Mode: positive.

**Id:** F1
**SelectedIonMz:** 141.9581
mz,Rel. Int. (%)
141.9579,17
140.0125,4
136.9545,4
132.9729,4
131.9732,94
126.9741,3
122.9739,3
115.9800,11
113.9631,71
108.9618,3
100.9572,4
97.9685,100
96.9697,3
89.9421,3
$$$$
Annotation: Likely inorganic or metal-containing ion. Estimated probability 0.80. Elutes at 601 s.

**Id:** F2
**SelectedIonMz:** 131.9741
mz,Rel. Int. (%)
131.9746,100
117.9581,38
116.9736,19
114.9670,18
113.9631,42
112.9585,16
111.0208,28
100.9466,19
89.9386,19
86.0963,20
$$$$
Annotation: Likely inorganic or metal-containing ion. This scan alone may not settle the call. Estimated probability 0.70. Elutes at 601 s.

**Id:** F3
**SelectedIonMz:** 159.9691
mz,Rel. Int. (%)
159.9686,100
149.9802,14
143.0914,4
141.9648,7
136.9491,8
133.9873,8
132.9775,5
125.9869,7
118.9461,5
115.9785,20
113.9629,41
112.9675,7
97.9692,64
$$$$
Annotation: Best ion formula, uncertain: C4H2NO4S+. This scan alone may not settle the call. Elutes at 601 s.

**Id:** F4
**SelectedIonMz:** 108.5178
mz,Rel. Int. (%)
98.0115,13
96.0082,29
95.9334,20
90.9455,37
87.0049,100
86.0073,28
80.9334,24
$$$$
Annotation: Likely inorganic or metal-containing ion. This scan alone may not settle the call. Estimated probability 0.77. Elutes at 601 s.

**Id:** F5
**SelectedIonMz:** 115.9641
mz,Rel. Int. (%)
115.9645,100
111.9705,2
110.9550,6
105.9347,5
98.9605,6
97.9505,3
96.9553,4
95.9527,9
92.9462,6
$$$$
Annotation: Likely inorganic or metal-containing ion. Estimated probability 0.80. Elutes at 598 s.

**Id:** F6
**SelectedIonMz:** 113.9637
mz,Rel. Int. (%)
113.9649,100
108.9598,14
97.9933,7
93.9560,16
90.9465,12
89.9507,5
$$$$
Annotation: Likely inorganic or metal-containing ion. This scan alone may not settle the call. Estimated probability 0.77. Elutes at 599 s.

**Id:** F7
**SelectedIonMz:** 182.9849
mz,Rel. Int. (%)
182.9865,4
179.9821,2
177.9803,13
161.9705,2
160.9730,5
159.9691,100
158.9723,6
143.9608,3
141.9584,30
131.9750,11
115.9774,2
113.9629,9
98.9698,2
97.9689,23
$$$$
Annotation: Likely inorganic or metal-containing ion. Estimated probability 0.80. Elutes at 600 s.

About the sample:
MS platform: maXis
Study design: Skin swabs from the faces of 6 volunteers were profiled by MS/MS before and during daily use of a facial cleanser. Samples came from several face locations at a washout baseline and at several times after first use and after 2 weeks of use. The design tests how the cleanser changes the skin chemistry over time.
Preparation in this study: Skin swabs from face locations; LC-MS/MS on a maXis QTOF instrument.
Sample: run type: pooled QC
Title: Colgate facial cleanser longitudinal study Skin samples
